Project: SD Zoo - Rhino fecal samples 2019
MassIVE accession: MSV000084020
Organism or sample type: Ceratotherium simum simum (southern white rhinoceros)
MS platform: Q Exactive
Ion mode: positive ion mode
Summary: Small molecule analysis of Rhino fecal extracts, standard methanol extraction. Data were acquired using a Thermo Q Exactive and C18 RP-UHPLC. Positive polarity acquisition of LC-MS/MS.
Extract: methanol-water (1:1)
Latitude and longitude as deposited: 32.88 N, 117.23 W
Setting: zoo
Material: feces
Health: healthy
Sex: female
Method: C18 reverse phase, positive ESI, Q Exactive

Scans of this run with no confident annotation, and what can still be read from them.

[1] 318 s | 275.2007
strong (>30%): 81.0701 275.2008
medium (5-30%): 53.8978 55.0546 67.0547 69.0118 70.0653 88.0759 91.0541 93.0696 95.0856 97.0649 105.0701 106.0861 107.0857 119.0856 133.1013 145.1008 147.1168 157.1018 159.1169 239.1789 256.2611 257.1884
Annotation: Neutral losses: 2 H2O to 239.1789. By mass alone: 159.1169 C12H15+, 147.1168 C11H15+, 133.1013 C10H13+, 119.0856 C9H11+, 107.0857 C8H11+, 105.0701 C8H9+, 97.0649 C6H9O+, 95.0856 C7H11+, 93.0696 C7H9+, 91.0541 C7H7+, 81.0701 C6H9+, 70.0653 C4H8N+, 67.0547 C5H7+, 55.0546 C4H7+. Often a marker: 91.0541 (benzyl or tropylium), 70.0653 (proline immonium); isomers are possible. No confident formula. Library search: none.

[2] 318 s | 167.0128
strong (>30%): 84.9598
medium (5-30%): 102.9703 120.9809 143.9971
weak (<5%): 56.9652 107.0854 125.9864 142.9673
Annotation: Likely inorganic or metal-containing ion. (p = 0.80)

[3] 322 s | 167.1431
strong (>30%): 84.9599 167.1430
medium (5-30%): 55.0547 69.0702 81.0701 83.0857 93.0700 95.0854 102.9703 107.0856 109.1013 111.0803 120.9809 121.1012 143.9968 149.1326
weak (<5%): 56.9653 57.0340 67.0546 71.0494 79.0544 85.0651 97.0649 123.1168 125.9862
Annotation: Ion formula C11H19O+; adduct and structure open.

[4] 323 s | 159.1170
strong (>30%): 117.0700 [C9H9+] 131.0857 [C10H11+] 159.1169 [C12H15+ (precursor)]
medium (5-30%): 90.9770 91.0543 [C7H7+] 105.0698 [C8H9+] 117.9594 128.9507
weak (<5%): 51.9402 55.9349 57.0179 67.0549 [C5H7+] 76.9333 79.0546 [C6H7+] 80.0550 81.0702 [C6H9+] 85.8796 93.0700 [C7H9+] 112.8614 131.9749 135.9700 146.9613 149.8289 153.9551
Annotation: Ion formula C12H15+; adduct and structure open. This scan alone may not settle the call. (p = 0.94)

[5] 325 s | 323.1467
strong (>30%): 323.1469 [C15H24NaO6+ (precursor)]
medium (5-30%): 69.0703 [C5H9+] 77.9859 81.0701 [C6H9+] 83.0857 [C6H11+] 93.0702 [C7H9+] 95.0856 [C7H11+] 107.0859 [C8H11+] 109.0649 [C7H9O+] 109.1013 [C8H13+] 121.1011 [C9H13+] 123.0414 [C5H8NaO2+] 125.0598 [C7H9O2+] 133.1014 [C10H13+] 137.0961 [C9H13O+] 149.1327 [C11H17+] 161.0961 [C11H13O+] 165.0915 [C10H13O2+] 175.1119 [C12H15O+] 184.9012 193.1223 [C12H17O2+] 194.1514 209.0777 [C9H14NaO4+] 235.1304 [C12H20NaO3+] 265.1052 [C12H18NaO5+] 301.1327 305.2471
Annotation: Tentative composition C15H24NaO6+. (p = 0.51)

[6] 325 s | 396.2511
strong (>30%): 224.2374 [C15H30N+] 242.2479 [C15H32NO+]
medium (5-30%): 84.0810 [C5H10N+] 123.0421 225.2415 378.2408 [C18H37NO5P+] 396.2471 [C18H39NO6P+ (precursor)]
weak (<5%): 69.0703 209.0782 228.8530 322.2114 368.3292
Annotation: Ion C18H39NO6P+, likely [M+H]+ of C18H38NO6P; structure open. (p = 0.81)

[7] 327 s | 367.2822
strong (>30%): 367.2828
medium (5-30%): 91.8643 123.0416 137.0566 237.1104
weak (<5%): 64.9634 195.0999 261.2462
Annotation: Tentative composition C20H40NaO4+. This scan alone may not settle the call.

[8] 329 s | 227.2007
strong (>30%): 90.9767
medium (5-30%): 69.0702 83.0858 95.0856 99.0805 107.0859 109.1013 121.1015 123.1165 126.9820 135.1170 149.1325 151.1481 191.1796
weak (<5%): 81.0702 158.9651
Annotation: Ion C14H27O2+, likely [M+H]+ of C14H26O2; structure open. Much of the strong signal is not assigned to this ion.

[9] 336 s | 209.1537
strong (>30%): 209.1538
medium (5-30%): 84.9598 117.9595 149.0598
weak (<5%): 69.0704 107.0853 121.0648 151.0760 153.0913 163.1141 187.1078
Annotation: Tentative composition C13H21O2+. This scan alone may not settle the call.

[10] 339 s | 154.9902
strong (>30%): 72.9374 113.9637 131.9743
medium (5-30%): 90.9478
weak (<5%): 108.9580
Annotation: Likely inorganic or metal-containing ion. (p = 0.80)

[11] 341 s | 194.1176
strong (>30%): 135.0441 [C8H7O2+] 194.1176 [C11H16NO2+ (precursor)]
medium (5-30%): 58.0656 [C3H8N+]
weak (<5%): 84.9599 95.0497 [C6H7O+] 95.0857 107.0494 [C7H7O+] 109.1015 111.9685 136.0477 137.0961 [C9H13O+] 162.0638 167.0704 189.0434
Annotation: [M]+ of C11H16NO2; best candidate, uncertain: (4-carboxyphenyl)methyl-trimethylazanium, C[N+](C)(C)Cc1ccc(C(=O)O)cc1. (p = 0.56).
Chance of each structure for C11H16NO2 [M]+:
(4-carboxyphenyl)methyl-trimethylazanium, C[N+](C)(C)Cc1ccc(C(=O)O)cc1 0.56
(3-carboxyphenyl)methyl-trimethylazanium, C[N+](C)(C)Cc1cccc(C(=O)O)c1 0.06
none of these 0.38

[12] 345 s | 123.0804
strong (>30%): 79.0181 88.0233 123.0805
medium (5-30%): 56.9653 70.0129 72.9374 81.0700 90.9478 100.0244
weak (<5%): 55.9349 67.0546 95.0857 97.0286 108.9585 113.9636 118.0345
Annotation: Ion C8H11O+, likely [M+H]+ of C8H10O; structure open.

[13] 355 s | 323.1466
strong (>30%): 323.1469 [C15H24NaO6+ (precursor)]
medium (5-30%): 80.9313 93.0559 95.0851 [C7H11+] 109.8958 121.8330 123.0419 [C5H8NaO2+] 144.0594 153.0685 201.0880 [C11H14NaO2+] 212.0925 235.1300 [C12H20NaO3+] 265.1051 [C12H18NaO5+]
Annotation: Tentative composition C15H24NaO6+. (p = 0.61)

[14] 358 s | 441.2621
strong (>30%): 98.9842 [H4O4P+] 155.0105 [C3H8O5P+]
medium (5-30%): 57.0340 [C3H5O+] 57.0704 [C4H9+] 71.0859 [C5H11+] 83.0858 [C6H11+] 95.0857 [C7H11+] 97.1014 [C7H13+] 123.0416 173.0211 [C3H10O6P+] 229.0473 [C6H14O7P+]
weak (<5%): 69.8973 81.0702 [C6H9+] 136.1548 137.0573
Annotation: Tentatively the lipid LPG O-14:1 (C20H41O8P, [M+H]+). (p = 0.63)

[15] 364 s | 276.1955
strong (>30%): 124.0394 [C6H6NO2+] 276.1957 [C17H26NO2+ (precursor)]
medium (5-30%): 81.0699 [C6H9+] 108.1387 119.0852 [C9H11+] 138.0552 [C7H8NO2+] 166.0868 [C9H12NO2+] 192.1020 [C11H14NO2+] 238.8276
weak (<5%): 109.1009 [C8H13+] 115.9301 202.1910
Annotation: Ion C17H26NO2+, likely [M+H]+ of C17H25NO2; structure open. (p = 0.85).
Chance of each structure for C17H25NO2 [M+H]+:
CCC1Oc2cc[nH]c(=O)c2C2C(C)CC(C)CC12C 0.19
CC1CC(C)C2c3c(ccn(O)c3=O)CC(C)C2(C)C1 0.09
none of these 0.72

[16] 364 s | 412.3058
strong (>30%): 84.0445 [C4H6NO+] 102.0549 [C4H8NO2+] 130.0500 [C5H8NO3+] 148.0604 [C5H10NO4+]
medium (5-30%): 69.0704 [C5H9+] 116.0424 121.1014 [C9H13+] 123.0413 137.0568 209.0779 390.1909
Annotation: Tentatively the lipid FA 18:1 amide of glutamic acid (C23H41NO5, [M+H]+). (p = 0.52)

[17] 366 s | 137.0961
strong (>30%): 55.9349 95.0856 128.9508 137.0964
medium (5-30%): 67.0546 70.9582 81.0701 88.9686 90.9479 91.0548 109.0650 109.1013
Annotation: Ion formula C9H13O+; adduct and structure open.

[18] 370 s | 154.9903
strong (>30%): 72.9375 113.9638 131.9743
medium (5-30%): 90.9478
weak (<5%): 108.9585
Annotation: Likely inorganic or metal-containing ion. (p = 0.80)

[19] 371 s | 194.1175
strong (>30%): 135.0441 [C8H7O2+] 194.1176 [C11H16NO2+ (precursor)]
medium (5-30%): 58.0656 [C3H8N+]
weak (<5%): 64.9778 95.0492 107.0492 [C7H7O+] 111.9683 129.9783 135.0805 136.0475 137.0965 167.0708 171.0333
Annotation: [M]+ of C11H16NO2; best candidate, uncertain: (4-carboxyphenyl)methyl-trimethylazanium, C[N+](C)(C)Cc1ccc(C(=O)O)cc1. (p = 0.57).
Chance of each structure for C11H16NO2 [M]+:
(4-carboxyphenyl)methyl-trimethylazanium, C[N+](C)(C)Cc1ccc(C(=O)O)cc1 0.57
(3-carboxyphenyl)methyl-trimethylazanium, C[N+](C)(C)Cc1cccc(C(=O)O)c1 0.06
none of these 0.37
